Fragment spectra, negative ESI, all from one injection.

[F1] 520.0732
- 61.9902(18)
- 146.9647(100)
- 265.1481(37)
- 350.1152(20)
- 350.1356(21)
Candidate ion formulas, none certain: C14H24N3O14P2- 0.09. Eluted at 4 s. CE 30.

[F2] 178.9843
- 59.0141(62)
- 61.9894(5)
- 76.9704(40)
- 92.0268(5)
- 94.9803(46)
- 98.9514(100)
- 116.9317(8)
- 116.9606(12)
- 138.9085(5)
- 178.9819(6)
Likely inorganic or metal-containing ion. Estimated probability 0.80. The spectrum may be mixed. Eluted at 11 s. CE 30.

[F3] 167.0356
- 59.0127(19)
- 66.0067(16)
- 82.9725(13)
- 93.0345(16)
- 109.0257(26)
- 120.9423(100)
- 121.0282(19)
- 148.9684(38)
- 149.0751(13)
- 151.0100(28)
Tentative composition C8H7O4-. Much of the strong signal is not assigned to this ion. The spectrum may be mixed. Eluted at 12 s. CE 30.

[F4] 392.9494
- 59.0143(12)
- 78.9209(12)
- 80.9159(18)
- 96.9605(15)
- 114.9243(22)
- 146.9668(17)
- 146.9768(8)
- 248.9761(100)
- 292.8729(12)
Likely inorganic or metal-containing ion. Estimated probability 0.80. Eluted at 20 s. CE 30.

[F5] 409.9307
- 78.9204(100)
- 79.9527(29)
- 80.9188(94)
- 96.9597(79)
Likely inorganic or metal-containing ion. Estimated probability 0.80. Eluted at 20 s. CE 30.

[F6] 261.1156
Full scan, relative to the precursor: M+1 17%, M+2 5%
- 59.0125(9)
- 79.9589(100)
Tentative composition C12H21O4S-. This ion alone may not settle the call. Much of the strong signal is not assigned to this ion. Eluted at 21 s. CE 30.

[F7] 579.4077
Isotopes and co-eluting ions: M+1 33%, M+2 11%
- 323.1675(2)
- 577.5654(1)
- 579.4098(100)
Tentative composition C37H55O5-. Estimated probability 0.66. Eluted at 24 s. CE 30.
Peaks:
  323.1675: C21H23O3-
  579.4098: C37H55O5- precursor

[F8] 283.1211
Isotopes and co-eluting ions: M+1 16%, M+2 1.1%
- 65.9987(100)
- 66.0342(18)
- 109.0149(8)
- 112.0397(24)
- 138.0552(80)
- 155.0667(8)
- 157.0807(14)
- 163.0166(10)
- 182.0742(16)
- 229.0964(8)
Tentative composition C15H15N4O2-. Estimated probability 0.68. Eluted at 25 s. CE 30.
Peaks:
  65.9987: C3NO-
  66.0342: C4H4N-
  112.0397: C5H6NO2- loss of C10H9N3
  138.0552: C7H8NO2- loss of C8H7N3
  229.0964: C13H13N2O2- loss of C2H2N2

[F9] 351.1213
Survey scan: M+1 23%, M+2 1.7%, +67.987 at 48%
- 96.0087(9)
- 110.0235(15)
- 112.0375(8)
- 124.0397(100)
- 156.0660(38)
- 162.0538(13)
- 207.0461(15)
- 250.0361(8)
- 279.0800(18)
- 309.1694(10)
Unknown. Eluted at 26 s. CE 30.

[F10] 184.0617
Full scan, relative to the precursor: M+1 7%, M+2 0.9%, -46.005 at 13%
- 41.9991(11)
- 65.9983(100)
Composition C8H10NO4-; not identified further. Estimated probability 0.98. Eluted at 26 s. CE 30.
Peaks:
  41.9991: CNO- loss of C7H10O3
  65.9983: C3NO- loss of C5H10O3

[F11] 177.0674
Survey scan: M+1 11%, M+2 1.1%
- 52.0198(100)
Tentative composition C9H9N2O2-. Estimated probability 0.68. Eluted at 27 s. CE 30.
Peaks:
  52.0198: C3H2N- loss of C6H7NO2

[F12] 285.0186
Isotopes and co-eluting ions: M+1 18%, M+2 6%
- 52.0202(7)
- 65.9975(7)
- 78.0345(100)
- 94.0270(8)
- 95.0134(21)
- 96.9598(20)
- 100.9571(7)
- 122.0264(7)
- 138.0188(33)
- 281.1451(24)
Candidate ion formulas, none certain: C10H9N2O6S- 0.50. The first would be C10H10N2O6S as [M-H]-. Assuming C10H9N2O6S-: assigned ions: 138.0188 C6H4NO3-, 96.9598 HO4S-, 95.0134 C5H3O2-, 78.0345 C5H4N-, 65.9975 C3NO-, 52.0202 C3H2N-. Eluted at 28 s. CE 30.

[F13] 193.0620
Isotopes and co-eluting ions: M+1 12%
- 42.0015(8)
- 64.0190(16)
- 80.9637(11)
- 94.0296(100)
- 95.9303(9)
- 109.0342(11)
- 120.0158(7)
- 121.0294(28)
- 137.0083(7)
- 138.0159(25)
Candidate ion formulas, none certain: C9H9N2O3- 0.52. The first would be C9H10N2O3 as [M-H]-. Assuming C9H9N2O3-: main product ions: 121.0294 C7H5O2-, 94.0296 C5H4NO-, 64.0190 C4H2N-. Neutral losses: C5H7NO3 to 64.0190. Eluted at 31 s. CE 30.

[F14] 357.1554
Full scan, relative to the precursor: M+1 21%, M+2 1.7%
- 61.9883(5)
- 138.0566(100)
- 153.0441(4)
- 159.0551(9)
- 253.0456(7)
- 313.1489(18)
Tentative composition C14H29O8S-. This ion alone may not settle the call. Eluted at 33 s. CE 30.

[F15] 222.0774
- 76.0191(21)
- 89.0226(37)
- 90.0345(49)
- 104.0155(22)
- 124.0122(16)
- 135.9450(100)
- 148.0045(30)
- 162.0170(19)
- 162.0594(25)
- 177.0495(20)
Tentative composition C11H12NO4-. Much of the strong signal is not assigned to this ion. Eluted at 34 s. CE 30.

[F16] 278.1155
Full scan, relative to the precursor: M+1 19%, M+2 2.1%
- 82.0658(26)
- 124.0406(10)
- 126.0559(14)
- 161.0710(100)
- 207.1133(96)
Candidate ion formulas, none certain: C13H16N3O4- 0.73. The first would be C13H17N3O4 as [M-H]-. Assuming C13H16N3O4-: assigned ions: 207.1133 C11H15N2O2-, 161.0710 C9H9N2O-, 126.0559 C6H8NO2-, 124.0406 C6H6NO2-, 82.0658 C5H8N-. Eluted at 35 s. CE 30.

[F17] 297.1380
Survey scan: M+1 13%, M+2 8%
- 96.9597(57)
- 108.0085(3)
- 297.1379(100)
Tentative composition C12H25O6S-. This ion alone may not settle the call. Estimated probability 0.51. Eluted at 35 s. CE 30.
Peaks:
  96.9597: HO4S-
  297.1379: C12H25O6S- precursor

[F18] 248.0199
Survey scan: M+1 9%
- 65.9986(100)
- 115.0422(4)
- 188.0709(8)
Ion C11H6NO6-, likely [M-H]- of C11H7NO6; structure open. Estimated probability 0.74. Eluted at 35 s. CE 30.
Peaks:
  65.9986: C3NO- loss of C8H6O5

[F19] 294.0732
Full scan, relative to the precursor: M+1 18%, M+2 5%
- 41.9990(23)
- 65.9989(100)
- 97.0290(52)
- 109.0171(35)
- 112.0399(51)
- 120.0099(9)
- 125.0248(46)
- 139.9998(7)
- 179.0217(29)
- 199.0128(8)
Tentative composition C12H12N3O6-. Estimated probability 0.79. Eluted at 35 s. CE 30.
Peaks:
  41.9990: CNO-
  65.9989: C3NO-
  97.0290: C5H5O2- loss of C7H7N3O4
  112.0399: C5H6NO2- loss of C7H6N2O4
  125.0248: C6H5O3- loss of C6H7N3O3

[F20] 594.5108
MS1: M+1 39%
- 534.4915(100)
Tentatively the lipid Cer 34:2;O2 (C34H65NO3, [M+CH3COO]-). Estimated probability 0.52. Eluted at 35 s. CE 30.
Peaks:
  534.4915: C34H64NO3- loss of C2H4O2

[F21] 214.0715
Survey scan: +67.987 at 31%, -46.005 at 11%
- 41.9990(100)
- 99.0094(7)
Candidate ion formulas, none certain: C9H12NO5- 0.89. Assuming C9H12NO5-: assigned ions: 99.0094 C4H3O3-, 41.9990 CNO-. Eluted at 36 s. CE 30.

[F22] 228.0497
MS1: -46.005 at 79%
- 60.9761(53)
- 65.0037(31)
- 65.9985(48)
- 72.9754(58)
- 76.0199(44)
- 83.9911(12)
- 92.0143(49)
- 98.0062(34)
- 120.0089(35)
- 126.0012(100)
Tentative composition C9H10NO6-. This ion alone may not settle the call. Much of the strong signal is not assigned to this ion. Eluted at 36 s. CE 30.

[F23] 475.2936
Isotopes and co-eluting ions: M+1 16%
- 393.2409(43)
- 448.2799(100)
Candidate ion formulas, none certain: C25H39N4O5- 0.10. Neutral losses: HCN to 448.2799. Eluted at 39 s. CE 30.

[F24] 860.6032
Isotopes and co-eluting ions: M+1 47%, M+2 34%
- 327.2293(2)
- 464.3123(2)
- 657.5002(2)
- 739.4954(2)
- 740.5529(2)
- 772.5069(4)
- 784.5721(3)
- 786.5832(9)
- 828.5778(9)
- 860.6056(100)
Tentative composition C46H87NO11P-. This ion alone may not settle the call. Estimated probability 0.58. Eluted at 40 s. CE 30.
Peaks:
  657.5002: C34H74O9P-
  740.5529: C42H79NO7P- loss of C4H8O4
  772.5069: C41H75NO10P- loss of C5H12O
  784.5721: C40H83NO11P- loss of C6H4
  828.5778: C45H83NO10P- loss of CH4O
  860.6056: C46H87NO11P- precursor

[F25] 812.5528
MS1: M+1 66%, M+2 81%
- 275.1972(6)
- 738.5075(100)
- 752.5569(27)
Tentative composition C44H79NO10P-. Likely class: Glycerophospholipids. Estimated probability 0.67. Eluted at 41 s. CE 30.

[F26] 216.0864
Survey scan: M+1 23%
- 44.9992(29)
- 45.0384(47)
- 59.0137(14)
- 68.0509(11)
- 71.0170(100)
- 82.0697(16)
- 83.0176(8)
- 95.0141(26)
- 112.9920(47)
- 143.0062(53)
Tentative composition C9H14NO5-. This ion alone may not settle the call. Much of the strong signal is not assigned to this ion. Eluted at 42 s. CE 30.

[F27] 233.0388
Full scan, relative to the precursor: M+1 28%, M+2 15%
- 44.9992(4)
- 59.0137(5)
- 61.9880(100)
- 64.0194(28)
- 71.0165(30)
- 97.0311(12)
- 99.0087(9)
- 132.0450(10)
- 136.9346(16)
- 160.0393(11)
Fragments with one fitting formula: 64.0194 C4H2N-. Eluted at 42 s. CE 30.

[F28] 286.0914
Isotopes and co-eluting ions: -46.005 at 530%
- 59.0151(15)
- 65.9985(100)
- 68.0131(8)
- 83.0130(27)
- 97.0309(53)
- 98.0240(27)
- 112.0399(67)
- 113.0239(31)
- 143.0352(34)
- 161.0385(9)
Neutral losses: C8H13NO5 to 83.0130. Fragments with one fitting formula: 68.0131 C3H2NO-, 59.0151 C2H3O2-. Eluted at 42 s. CE 30.

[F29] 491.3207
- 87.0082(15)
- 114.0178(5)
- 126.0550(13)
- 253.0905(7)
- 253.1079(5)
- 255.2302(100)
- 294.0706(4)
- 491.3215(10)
Tentative composition C25H47O9-. Estimated probability 0.64. Eluted at 42 s. CE 30.
Peaks:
  87.0082: C3H3O3-
  253.0905: C9H17O8-
  253.1079: C13H17O5-
  255.2302: C16H31O2-
  491.3215: C25H47O9- precursor

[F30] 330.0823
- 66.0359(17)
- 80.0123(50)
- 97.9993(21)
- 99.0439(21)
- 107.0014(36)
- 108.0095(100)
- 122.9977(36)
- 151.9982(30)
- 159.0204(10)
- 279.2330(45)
Fragments with one fitting formula: 66.0359 C4H4N-. The spectrum may be mixed. Eluted at 43 s. CE 30.

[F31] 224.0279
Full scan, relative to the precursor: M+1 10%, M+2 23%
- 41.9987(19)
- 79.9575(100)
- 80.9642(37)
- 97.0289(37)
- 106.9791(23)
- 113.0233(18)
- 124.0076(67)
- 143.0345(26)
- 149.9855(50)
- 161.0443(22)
Unknown. Eluted at 43 s. CE 30.

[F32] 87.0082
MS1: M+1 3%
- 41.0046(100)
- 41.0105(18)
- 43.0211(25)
Tentative composition C3H3O3-. Estimated probability 0.64. Eluted at 44 s. CE 30.
Peaks:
  41.0046: C2HO- loss of CH2O2

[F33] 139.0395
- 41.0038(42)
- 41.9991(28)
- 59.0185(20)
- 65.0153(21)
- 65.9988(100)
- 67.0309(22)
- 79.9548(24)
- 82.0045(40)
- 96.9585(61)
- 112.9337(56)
Tentative composition C7H7O3-. A better scan would help confirm this. Much of the strong signal is not assigned to this ion. The spectrum may be mixed. Eluted at 45 s. CE 30.

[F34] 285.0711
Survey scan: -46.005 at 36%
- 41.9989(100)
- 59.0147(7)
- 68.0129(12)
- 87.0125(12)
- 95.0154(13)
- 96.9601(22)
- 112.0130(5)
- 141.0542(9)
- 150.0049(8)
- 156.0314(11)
Fragments with one fitting formula: 68.0129 C3H2NO-, 59.0147 C2H3O2-. Eluted at 46 s. CE 30.

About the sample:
Mass spectrometer: ABI Sciex 6600 TripleTOF
Run type: pooled QC
Method: HILIC, negative mode
Sample metadata: material: Holobiont; sample source: holobiont; chromatography: HILIC; ACQUITY UPLC BEH Amide (100 x 2.1mm,1.7um)
Data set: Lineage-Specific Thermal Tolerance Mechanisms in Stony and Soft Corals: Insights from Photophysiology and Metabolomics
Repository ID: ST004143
